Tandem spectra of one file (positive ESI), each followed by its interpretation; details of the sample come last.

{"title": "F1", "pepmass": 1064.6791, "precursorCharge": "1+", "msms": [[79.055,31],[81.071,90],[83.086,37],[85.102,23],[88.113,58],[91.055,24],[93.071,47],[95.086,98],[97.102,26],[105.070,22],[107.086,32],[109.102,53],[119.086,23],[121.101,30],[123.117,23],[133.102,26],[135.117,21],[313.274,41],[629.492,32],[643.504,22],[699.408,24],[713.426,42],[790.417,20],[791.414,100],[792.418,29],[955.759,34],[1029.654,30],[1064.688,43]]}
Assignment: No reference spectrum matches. No formula scored well. Low-mass fragments fit 135.117 C10H15+, 133.102 C10H13+, 123.117 C9H15+, 121.101 C9H13+, 119.086 C9H11+, 109.102 C8H13+, 107.086 C8H11+, 105.070 C8H9+, 97.102 C7H13+, 95.086 C7H11+, 93.071 C7H9+, 91.055 C7H7+, 88.113 C5H14N+, 85.102 C6H13+, 83.086 C6H11+, 81.071 C6H9+, 79.055 C6H7+. Elutes at 14.5 min.

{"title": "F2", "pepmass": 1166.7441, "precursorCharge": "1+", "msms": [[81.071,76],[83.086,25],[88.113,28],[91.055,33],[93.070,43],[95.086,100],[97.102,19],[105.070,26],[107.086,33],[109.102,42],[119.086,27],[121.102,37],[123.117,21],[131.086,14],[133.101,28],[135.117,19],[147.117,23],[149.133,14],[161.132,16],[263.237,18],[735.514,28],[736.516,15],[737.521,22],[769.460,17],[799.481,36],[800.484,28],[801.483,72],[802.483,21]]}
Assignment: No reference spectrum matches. No formula scored well. Low-mass fragments fit 149.133 C11H17+, 147.117 C11H15+, 135.117 C10H15+, 133.101 C10H13+, 131.086 C10H11+, 123.117 C9H15+, 121.102 C9H13+, 119.086 C9H11+, 109.102 C8H13+, 107.086 C8H11+, 105.070 C8H9+, 97.102 C7H13+, 95.086 C7H11+, 93.070 C7H9+, 91.055 C7H7+, 88.113 C5H14N+, 83.086 C6H11+, 81.071 C6H9+. Elutes at 14.2 min.

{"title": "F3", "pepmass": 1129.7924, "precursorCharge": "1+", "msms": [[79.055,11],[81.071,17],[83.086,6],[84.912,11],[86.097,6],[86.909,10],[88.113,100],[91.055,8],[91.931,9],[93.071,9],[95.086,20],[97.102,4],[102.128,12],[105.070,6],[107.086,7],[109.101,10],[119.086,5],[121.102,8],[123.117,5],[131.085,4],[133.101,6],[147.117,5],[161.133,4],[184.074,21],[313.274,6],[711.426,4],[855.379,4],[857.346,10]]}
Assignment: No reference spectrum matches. No formula scored well. Low-mass fragments fit 147.117 C11H15+, 133.101 C10H13+, 121.102 C9H13+, 119.086 C9H11+, 109.101 C8H13+, 107.086 C8H11+, 105.070 C8H9+, 102.128 C6H16N+, 95.086 C7H11+, 93.071 C7H9+, 91.055 C7H7+, 88.113 C5H14N+, 86.097 C5H12N+, 83.086 C6H11+, 81.071 C6H9+, 79.055 C6H7+. Elutes at 14.2 min.

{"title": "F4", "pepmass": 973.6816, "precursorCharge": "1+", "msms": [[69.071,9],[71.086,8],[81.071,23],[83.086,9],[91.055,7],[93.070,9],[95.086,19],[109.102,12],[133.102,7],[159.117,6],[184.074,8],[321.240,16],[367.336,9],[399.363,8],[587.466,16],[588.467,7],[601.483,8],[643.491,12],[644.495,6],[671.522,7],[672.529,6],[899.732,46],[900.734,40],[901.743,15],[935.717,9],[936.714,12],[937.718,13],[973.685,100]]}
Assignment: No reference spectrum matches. No formula scored well. Low-mass fragments fit 159.117 C12H15+, 133.102 C10H13+, 109.102 C8H13+, 95.086 C7H11+, 93.070 C7H9+, 91.055 C7H7+, 83.086 C6H11+, 81.071 C6H9+, 71.086 C5H11+, 69.071 C5H9+. Elutes at 14.5 min.

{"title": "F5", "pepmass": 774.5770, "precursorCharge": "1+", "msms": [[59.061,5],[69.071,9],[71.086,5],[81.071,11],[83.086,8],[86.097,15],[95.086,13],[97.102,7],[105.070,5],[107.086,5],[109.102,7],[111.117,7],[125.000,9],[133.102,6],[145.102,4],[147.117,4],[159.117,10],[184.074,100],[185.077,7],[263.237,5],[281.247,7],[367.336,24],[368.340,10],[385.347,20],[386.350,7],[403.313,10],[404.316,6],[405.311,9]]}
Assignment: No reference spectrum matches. No formula scored well. Low-mass fragments fit 159.117 C12H15+, 133.102 C10H13+, 111.117 C8H15+, 109.102 C8H13+, 105.070 C8H9+, 97.102 C7H13+, 95.086 C7H11+, 86.097 C5H12N+, 83.086 C6H11+, 81.071 C6H9+, 69.071 C5H9+. Elutes at 14.2 min.

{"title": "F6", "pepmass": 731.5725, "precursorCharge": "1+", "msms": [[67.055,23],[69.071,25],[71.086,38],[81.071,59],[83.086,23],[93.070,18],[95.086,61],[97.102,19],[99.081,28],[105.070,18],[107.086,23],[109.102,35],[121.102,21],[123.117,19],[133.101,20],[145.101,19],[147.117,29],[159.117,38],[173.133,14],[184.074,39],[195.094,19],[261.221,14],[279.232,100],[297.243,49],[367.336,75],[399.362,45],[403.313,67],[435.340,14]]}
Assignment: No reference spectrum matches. Ranked ion formulas (unconfirmed): C45H80O5P+ 0.15; C40H80N2O7P+ 0.11. Low-mass fragments fit 159.117 C12H15+, 147.117 C11H15+, 145.101 C11H13+, 133.101 C10H13+, 123.117 C9H15+, 121.102 C9H13+, 109.102 C8H13+, 107.086 C8H11+, 105.070 C8H9+, 97.102 C7H13+, 95.086 C7H11+, 93.070 C7H9+, 83.086 C6H11+, 81.071 C6H9+, 71.086 C5H11+, 69.071 C5H9+, 67.055 C5H7+. Elutes at 14.4 min.

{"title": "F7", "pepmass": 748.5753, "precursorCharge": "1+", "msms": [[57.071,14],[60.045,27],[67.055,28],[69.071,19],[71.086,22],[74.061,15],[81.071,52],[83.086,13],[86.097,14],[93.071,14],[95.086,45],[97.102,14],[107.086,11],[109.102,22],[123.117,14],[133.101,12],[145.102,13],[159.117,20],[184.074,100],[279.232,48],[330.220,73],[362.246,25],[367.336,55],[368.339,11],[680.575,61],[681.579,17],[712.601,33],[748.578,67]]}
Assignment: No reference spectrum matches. No formula scored well. Losses from the precursor: HCl to 712.601. Low-mass fragments fit 159.117 C12H15+, 145.102 C11H13+, 133.101 C10H13+, 123.117 C9H15+, 109.102 C8H13+, 107.086 C8H11+, 97.102 C7H13+, 95.086 C7H11+, 93.071 C7H9+, 86.097 C5H12N+, 83.086 C6H11+, 81.071 C6H9+, 74.061 C3H8NO+, 71.086 C5H11+, 69.071 C5H9+, 67.055 C5H7+, 60.045 C2H6NO+, 57.071 C4H9+. Elutes at 14.3 min.

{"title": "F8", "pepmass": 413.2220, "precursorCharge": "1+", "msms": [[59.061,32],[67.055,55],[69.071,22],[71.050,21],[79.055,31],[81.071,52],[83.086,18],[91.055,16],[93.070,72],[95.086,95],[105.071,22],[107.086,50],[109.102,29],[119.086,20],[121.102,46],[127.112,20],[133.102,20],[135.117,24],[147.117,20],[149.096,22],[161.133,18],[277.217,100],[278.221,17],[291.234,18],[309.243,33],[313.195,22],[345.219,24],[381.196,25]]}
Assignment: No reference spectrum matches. Ranked ion formulas (unconfirmed): C19H33N4O4S+ 0.08. Losses from the precursor: CH4O to 381.196. Low-mass fragments fit 161.133 C12H17+, 147.117 C11H15+, 135.117 C10H15+, 133.102 C10H13+, 121.102 C9H13+, 119.086 C9H11+, 109.102 C8H13+, 107.086 C8H11+, 105.071 C8H9+, 95.086 C7H11+, 93.070 C7H9+, 91.055 C7H7+, 83.086 C6H11+, 81.071 C6H9+, 79.055 C6H7+, 71.050 C4H7O+, 69.071 C5H9+, 67.055 C5H7+, 59.061 C2H7N2+. Elutes at 14.3 min.

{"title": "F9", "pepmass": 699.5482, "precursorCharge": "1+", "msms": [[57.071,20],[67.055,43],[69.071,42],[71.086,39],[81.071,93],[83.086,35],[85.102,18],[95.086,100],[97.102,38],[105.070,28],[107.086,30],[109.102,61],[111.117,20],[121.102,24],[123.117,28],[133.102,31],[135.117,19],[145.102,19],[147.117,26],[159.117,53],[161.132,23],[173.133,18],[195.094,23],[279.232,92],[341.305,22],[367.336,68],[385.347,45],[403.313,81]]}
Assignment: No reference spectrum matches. Ranked ion formulas (unconfirmed): C44H76O4P+ 0.10. Low-mass fragments fit 161.132 C12H17+, 159.117 C12H15+, 147.117 C11H15+, 145.102 C11H13+, 135.117 C10H15+, 133.102 C10H13+, 123.117 C9H15+, 121.102 C9H13+, 111.117 C8H15+, 109.102 C8H13+, 107.086 C8H11+, 105.070 C8H9+, 97.102 C7H13+, 95.086 C7H11+, 85.102 C6H13+, 83.086 C6H11+, 81.071 C6H9+, 71.086 C5H11+, 69.071 C5H9+, 67.055 C5H7+, 57.071 C4H9+. Elutes at 14.5 min.

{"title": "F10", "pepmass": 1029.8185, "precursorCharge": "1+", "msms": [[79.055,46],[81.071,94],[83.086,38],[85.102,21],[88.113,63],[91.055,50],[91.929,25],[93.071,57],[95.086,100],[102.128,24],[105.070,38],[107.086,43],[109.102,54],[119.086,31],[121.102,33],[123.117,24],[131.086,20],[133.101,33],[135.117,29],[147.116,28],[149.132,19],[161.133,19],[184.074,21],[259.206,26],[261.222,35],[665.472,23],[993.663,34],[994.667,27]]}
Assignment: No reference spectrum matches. No formula scored well. Low-mass fragments fit 161.133 C12H17+, 149.132 C11H17+, 135.117 C10H15+, 133.101 C10H13+, 131.086 C10H11+, 123.117 C9H15+, 121.102 C9H13+, 119.086 C9H11+, 109.102 C8H13+, 107.086 C8H11+, 105.070 C8H9+, 102.128 C6H16N+, 95.086 C7H11+, 93.071 C7H9+, 91.055 C7H7+, 88.113 C5H14N+, 85.102 C6H13+, 83.086 C6H11+, 81.071 C6H9+, 79.055 C6H7+. Elutes at 14.4 min.

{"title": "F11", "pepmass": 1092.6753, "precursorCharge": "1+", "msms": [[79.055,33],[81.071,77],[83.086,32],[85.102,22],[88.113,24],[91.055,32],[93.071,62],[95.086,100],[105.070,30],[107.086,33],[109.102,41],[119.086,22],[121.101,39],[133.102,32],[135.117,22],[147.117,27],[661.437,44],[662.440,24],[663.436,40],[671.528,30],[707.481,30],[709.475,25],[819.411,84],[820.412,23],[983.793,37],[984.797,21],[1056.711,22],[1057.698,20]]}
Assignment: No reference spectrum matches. No formula scored well. Low-mass fragments fit 147.117 C11H15+, 135.117 C10H15+, 133.102 C10H13+, 121.101 C9H13+, 119.086 C9H11+, 109.102 C8H13+, 107.086 C8H11+, 105.070 C8H9+, 95.086 C7H11+, 93.071 C7H9+, 91.055 C7H7+, 88.113 C5H14N+, 85.102 C6H13+, 83.086 C6H11+, 81.071 C6H9+, 79.055 C6H7+. Elutes at 14.3 min.

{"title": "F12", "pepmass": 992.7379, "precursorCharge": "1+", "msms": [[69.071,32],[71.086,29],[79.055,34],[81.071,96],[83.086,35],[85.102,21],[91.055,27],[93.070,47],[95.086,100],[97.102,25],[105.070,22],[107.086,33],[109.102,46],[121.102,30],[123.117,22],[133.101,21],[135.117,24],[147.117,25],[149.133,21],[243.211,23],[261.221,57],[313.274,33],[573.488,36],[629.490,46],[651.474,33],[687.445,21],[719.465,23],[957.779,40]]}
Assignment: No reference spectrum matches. No formula scored well. Low-mass fragments fit 149.133 C11H17+, 147.117 C11H15+, 135.117 C10H15+, 133.101 C10H13+, 123.117 C9H15+, 121.102 C9H13+, 109.102 C8H13+, 107.086 C8H11+, 105.070 C8H9+, 97.102 C7H13+, 95.086 C7H11+, 93.070 C7H9+, 91.055 C7H7+, 85.102 C6H13+, 83.086 C6H11+, 81.071 C6H9+, 79.055 C6H7+, 71.086 C5H11+, 69.071 C5H9+. Elutes at 14.3 min.

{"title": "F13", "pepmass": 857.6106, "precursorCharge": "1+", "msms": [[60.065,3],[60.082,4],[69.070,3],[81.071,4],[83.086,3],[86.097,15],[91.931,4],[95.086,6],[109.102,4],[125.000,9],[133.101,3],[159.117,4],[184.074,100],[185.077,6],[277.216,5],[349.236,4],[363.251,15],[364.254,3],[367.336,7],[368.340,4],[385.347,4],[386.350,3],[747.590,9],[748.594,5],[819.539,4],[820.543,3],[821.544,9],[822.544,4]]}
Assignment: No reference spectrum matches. No formula scored well. Low-mass fragments fit 95.086 C7H11+, 86.097 C5H12N+. Elutes at 14.3 min.

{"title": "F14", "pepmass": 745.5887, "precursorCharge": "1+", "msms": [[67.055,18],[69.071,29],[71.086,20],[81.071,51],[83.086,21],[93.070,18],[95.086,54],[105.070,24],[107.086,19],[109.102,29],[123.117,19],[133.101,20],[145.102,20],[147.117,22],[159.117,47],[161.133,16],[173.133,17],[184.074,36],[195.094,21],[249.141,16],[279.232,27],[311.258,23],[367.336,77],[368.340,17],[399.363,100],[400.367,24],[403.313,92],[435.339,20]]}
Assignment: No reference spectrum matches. Ranked ion formulas (unconfirmed): C41H82N2O7P+ 0.08. Low-mass fragments fit 173.133 C13H17+, 161.133 C12H17+, 159.117 C12H15+, 147.117 C11H15+, 145.102 C11H13+, 133.101 C10H13+, 123.117 C9H15+, 109.102 C8H13+, 107.086 C8H11+, 105.070 C8H9+, 95.086 C7H11+, 93.070 C7H9+, 83.086 C6H11+, 81.071 C6H9+, 71.086 C5H11+, 69.071 C5H9+, 67.055 C5H7+. Elutes at 14.4 min.

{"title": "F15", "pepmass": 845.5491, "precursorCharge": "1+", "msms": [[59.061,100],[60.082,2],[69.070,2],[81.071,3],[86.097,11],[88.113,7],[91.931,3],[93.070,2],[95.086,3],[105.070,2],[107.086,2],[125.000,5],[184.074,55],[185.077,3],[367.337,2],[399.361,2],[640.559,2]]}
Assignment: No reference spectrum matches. No formula scored well. Low-mass fragments fit 88.113 C5H14N+, 86.097 C5H12N+, 59.061 C2H7N2+. Elutes at 14.3 min.

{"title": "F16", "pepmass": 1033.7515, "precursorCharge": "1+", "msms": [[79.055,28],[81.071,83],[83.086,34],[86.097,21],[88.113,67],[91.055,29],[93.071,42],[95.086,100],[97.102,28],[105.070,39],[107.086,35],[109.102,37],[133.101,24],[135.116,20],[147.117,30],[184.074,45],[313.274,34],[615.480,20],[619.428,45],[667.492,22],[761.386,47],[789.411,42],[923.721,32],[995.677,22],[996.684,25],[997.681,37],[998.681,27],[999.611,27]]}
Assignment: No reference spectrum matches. No formula scored well. Low-mass fragments fit 147.117 C11H15+, 133.101 C10H13+, 109.102 C8H13+, 107.086 C8H11+, 105.070 C8H9+, 97.102 C7H13+, 95.086 C7H11+, 93.071 C7H9+, 91.055 C7H7+, 88.113 C5H14N+, 86.097 C5H12N+, 83.086 C6H11+, 81.071 C6H9+, 79.055 C6H7+. Elutes at 14.3 min.

{"title": "F17", "pepmass": 821.6451, "precursorCharge": "1+", "msms": [[59.061,100,"C2H7N2+"],[60.082,3],[67.055,2],[69.071,3],[71.086,3],[81.070,4,"C6H9+"],[86.097,13,"C5H12N+"],[91.934,3],[95.086,5,"C7H11+"],[97.102,2],[104.108,3],[105.070,3],[109.102,2],[125.000,6],[147.117,2],[159.117,3],[184.074,93],[185.077,4],[277.216,3],[349.234,3],[363.250,7],[367.336,11],[368.341,3],[385.346,5],[386.348,2],[437.200,2],[638.563,6],[821.643,2]]}
Assignment: Ion formula probably C46H91N2NaO6P+. This scan alone may not settle the call. Confidence 0.88. Elutes at 14.3 min.

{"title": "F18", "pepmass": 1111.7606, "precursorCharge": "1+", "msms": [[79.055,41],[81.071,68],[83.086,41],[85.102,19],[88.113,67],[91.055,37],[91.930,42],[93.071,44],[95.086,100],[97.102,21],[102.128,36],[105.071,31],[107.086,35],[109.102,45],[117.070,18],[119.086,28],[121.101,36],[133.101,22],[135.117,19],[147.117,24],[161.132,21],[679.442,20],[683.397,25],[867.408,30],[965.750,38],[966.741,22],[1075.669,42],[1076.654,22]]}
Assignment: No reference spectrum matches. No formula scored well. Low-mass fragments fit 135.117 C10H15+, 133.101 C10H13+, 121.101 C9H13+, 119.086 C9H11+, 117.070 C9H9+, 109.102 C8H13+, 107.086 C8H11+, 105.071 C8H9+, 102.128 C6H16N+, 97.102 C7H13+, 95.086 C7H11+, 93.071 C7H9+, 91.055 C7H7+, 88.113 C5H14N+, 85.102 C6H13+, 83.086 C6H11+, 81.071 C6H9+, 79.055 C6H7+. Elutes at 14.3 min.

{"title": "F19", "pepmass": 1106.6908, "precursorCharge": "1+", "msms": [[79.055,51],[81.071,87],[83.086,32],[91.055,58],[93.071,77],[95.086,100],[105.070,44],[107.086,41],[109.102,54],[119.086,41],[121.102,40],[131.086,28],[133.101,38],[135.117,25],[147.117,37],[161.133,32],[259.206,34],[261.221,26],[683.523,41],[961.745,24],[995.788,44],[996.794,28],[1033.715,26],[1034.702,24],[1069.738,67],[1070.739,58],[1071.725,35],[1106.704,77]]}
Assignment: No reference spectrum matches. No formula scored well. Low-mass fragments fit 161.133 C12H17+, 147.117 C11H15+, 135.117 C10H15+, 133.101 C10H13+, 131.086 C10H11+, 121.102 C9H13+, 119.086 C9H11+, 109.102 C8H13+, 107.086 C8H11+, 105.070 C8H9+, 95.086 C7H11+, 93.071 C7H9+, 91.055 C7H7+, 83.086 C6H11+, 81.071 C6H9+, 79.055 C6H7+. Elutes at 14.4 min.

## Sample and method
Organism: Homo sapiens
Instrument: Q-Exactive
Preparation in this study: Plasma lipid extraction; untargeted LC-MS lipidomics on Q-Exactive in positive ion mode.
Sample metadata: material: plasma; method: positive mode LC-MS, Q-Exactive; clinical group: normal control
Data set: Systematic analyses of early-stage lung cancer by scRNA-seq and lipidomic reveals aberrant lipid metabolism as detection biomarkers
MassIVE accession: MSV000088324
